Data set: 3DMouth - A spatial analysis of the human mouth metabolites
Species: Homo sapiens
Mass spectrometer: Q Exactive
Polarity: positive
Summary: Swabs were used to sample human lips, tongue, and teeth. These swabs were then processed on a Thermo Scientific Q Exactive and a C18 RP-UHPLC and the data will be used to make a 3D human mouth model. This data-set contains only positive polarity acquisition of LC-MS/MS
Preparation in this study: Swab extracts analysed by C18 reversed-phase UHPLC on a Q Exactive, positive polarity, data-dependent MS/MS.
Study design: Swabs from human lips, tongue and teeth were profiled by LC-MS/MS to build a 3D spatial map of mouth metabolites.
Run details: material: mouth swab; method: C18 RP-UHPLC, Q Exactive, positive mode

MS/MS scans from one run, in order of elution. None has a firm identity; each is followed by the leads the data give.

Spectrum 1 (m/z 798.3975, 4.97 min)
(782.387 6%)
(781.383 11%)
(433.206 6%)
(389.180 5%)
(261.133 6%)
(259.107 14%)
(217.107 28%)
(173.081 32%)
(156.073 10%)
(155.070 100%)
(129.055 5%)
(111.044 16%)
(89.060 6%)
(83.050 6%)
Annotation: Low-mass fragments fit 89.060 C4H9O2+, 83.050 C5H7O+. No confident formula. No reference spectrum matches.

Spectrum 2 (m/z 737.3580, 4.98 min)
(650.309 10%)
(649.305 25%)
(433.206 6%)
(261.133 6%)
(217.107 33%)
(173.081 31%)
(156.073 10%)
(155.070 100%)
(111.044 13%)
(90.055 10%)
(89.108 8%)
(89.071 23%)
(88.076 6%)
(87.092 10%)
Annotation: Tentative composition C34H57O17+. Another ion of the same compound would help confirm this.
Fragment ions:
649.305 = C30H49O15+ (C4H8O2 lost)
433.206 = C20H33O10+
261.133 = C12H21O6+
217.107 = C10H17O5+
173.081 = C8H13O4+
111.044 = C6H7O2+

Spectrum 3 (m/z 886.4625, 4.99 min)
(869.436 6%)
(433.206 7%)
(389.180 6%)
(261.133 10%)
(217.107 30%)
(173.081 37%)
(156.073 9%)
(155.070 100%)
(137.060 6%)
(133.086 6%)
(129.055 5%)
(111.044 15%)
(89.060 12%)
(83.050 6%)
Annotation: Tentative composition C40H72NO20+.
Fragment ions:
869.436 = C40H69O20+ (NH3 lost)
433.206 = C20H33O10+
389.180 = C18H29O9+
261.133 = C12H21O6+
217.107 = C10H17O5+
173.081 = C8H13O4+
137.060 = C8H9O2+
129.055 = C6H9O3+
111.044 = C6H7O2+
89.060 = C4H9O2+
83.050 = C5H7O+

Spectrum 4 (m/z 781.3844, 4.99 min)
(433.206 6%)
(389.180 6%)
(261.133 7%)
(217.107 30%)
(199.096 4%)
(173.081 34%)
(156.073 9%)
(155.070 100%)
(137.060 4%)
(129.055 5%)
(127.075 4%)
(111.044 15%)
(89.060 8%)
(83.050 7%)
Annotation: Low-mass fragments fit 89.060 C4H9O2+, 83.050 C5H7O+. No confident formula. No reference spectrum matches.

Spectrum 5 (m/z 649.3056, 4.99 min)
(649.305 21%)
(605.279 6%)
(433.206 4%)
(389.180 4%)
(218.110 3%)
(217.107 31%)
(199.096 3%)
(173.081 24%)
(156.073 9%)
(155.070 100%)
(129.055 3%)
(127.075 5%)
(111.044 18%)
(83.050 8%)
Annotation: Tentative composition C30H49O15+.
Structure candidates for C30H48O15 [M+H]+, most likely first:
O=C1CCCCC(=O)OCCOCCOC(=O)CCCCC(=O)OCCOCCOC(=O)CCCCC(=O)OCCOCCO1 (in silico), p=0.22
something else, p=0.78
Fragment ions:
649.305 = C30H49O15+ precursor
605.279 = C28H45O14+ (C2H4O lost)
217.107 = C10H17O5+
173.081 = C8H13O4+
127.075 = C7H11O2+
111.044 = C6H7O2+
83.050 = C5H7O+

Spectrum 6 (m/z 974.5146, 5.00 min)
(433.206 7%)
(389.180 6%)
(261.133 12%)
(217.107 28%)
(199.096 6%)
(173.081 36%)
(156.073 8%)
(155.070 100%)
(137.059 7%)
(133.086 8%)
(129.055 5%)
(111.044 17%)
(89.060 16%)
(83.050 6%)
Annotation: Tentative composition C44H80NO22+.
Fragment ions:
433.206 = C20H33O10+
389.180 = C18H29O9+
261.133 = C12H21O6+
217.107 = C10H17O5+
199.096 = C10H15O4+
173.081 = C8H13O4+
137.059 = C8H9O2+
129.055 = C6H9O3+
111.044 = C6H7O2+
89.060 = C4H9O2+
83.050 = C5H7O+

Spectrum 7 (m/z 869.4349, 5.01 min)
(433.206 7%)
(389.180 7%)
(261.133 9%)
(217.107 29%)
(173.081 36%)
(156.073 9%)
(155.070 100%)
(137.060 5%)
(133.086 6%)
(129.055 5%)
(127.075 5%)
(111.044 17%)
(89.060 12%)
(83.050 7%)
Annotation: Tentative composition C40H69O20+. Another ion of the same compound would help confirm this.
Fragment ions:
433.206 = C20H33O10+
389.180 = C18H29O9+
261.133 = C12H21O6+
217.107 = C10H17O5+
173.081 = C8H13O4+
137.060 = C8H9O2+
129.055 = C6H9O3+
127.075 = C7H11O2+
111.044 = C6H7O2+
89.060 = C4H9O2+
83.050 = C5H7O+

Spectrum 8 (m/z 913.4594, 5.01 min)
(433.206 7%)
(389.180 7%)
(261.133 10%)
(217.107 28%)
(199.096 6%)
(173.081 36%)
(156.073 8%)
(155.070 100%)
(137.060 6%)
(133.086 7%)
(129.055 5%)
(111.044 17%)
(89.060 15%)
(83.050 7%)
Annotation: Low-mass fragments fit 89.060 C4H9O2+, 83.050 C5H7O+. Often a marker: 89.060 (polyethylene glycol unit); isomers are possible. No confident formula. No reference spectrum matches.

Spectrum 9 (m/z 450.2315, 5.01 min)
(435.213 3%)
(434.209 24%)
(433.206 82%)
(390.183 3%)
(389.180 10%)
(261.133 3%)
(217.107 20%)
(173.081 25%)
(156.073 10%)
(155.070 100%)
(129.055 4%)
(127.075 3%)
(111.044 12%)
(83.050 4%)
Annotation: [M+NH4]+ of C20H32O10, probably 1,4,7,14,17,20-hexaoxacyclohexacosane-8,13,21,26-tetrone, O=C1CCCCC(=O)OCCOCCOC(=O)CCCCC(=O)OCCOCCO1. Class: Carboxylic acids and derivatives.
Structure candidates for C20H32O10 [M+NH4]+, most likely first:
1,4,7,14,17,20-hexaoxacyclohexacosane-8,13,21,26-tetrone, O=C1CCCCC(=O)OCCOCCOC(=O)CCCCC(=O)OCCOCCO1, p=0.74
something else, p=0.26
Fragment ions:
433.206 = C20H33O10+ (NH3 lost)
389.180 = C18H29O9+ (C2H7NO lost)
217.107 = C10H17O5+
173.081 = C8H13O4+
111.044 = C6H7O2+
83.050 = C5H7O+

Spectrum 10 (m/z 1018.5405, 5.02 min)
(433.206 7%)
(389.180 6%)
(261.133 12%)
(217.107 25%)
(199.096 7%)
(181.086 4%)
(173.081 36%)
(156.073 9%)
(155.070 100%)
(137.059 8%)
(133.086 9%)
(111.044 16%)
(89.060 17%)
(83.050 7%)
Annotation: Tentative composition C46H84NO23+.
Fragment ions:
433.206 = C20H33O10+
389.180 = C18H29O9+
261.133 = C12H21O6+
217.107 = C10H17O5+
199.096 = C10H15O4+
181.086 = C10H13O3+
173.081 = C8H13O4+
137.059 = C8H9O2+
111.044 = C6H7O2+
89.060 = C4H9O2+
83.050 = C5H7O+

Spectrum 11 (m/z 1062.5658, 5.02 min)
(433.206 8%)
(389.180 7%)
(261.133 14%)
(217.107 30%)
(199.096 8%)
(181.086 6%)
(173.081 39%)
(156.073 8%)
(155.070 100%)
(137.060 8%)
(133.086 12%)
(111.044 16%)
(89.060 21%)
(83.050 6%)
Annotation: Low-mass fragments fit 89.060 C4H9O2+, 83.050 C5H7O+. Often a marker: 89.060 (polyethylene glycol unit); isomers are possible. No confident formula. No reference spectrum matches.

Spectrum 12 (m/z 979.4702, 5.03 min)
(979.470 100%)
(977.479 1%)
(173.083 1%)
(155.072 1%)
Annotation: Tentative composition C44H76NaO22+. Another ion of the same compound would help confirm this.

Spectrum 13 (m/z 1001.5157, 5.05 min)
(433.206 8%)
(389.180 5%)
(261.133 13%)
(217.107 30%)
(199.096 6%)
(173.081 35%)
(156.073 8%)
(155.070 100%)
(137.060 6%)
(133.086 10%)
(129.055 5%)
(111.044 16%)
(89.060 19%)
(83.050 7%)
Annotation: Low-mass fragments fit 89.060 C4H9O2+, 83.050 C5H7O+. Often a marker: 89.060 (polyethylene glycol unit); isomers are possible. No confident formula. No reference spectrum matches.

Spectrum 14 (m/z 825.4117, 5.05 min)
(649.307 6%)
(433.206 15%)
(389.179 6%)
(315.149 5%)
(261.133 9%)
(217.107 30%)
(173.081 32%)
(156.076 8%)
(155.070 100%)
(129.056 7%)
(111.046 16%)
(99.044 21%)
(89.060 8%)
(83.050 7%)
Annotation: Low-mass fragments fit 99.044 C5H7O2+, 89.060 C4H9O2+. No confident formula. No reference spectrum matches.

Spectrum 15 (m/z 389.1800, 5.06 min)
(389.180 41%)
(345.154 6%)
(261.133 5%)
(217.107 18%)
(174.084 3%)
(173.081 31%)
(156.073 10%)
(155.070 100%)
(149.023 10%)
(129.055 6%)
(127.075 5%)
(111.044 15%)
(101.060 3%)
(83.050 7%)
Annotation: [M+H]+ of C18H28O9; best candidate, uncertain: 1,4,7,14,17-pentaoxacyclotricosane-8,13,18,23-tetrone, O=C1CCCCC(=O)OCCOC(=O)CCCCC(=O)OCCOCCO1.
Structure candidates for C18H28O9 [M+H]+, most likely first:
1,4,7,14,17-pentaoxacyclotricosane-8,13,18,23-tetrone, O=C1CCCCC(=O)OCCOC(=O)CCCCC(=O)OCCOCCO1, p=0.65
something else, p=0.35
Fragment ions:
389.180 = C18H29O9+ precursor
345.154 = C16H25O8+ (C2H4O lost)
261.133 = C12H21O6+
217.107 = C10H17O5+
173.081 = C8H13O4+
149.023 = C8H5O3+
129.055 = C6H9O3+
127.075 = C7H11O2+
111.044 = C6H7O2+
83.050 = C5H7O+
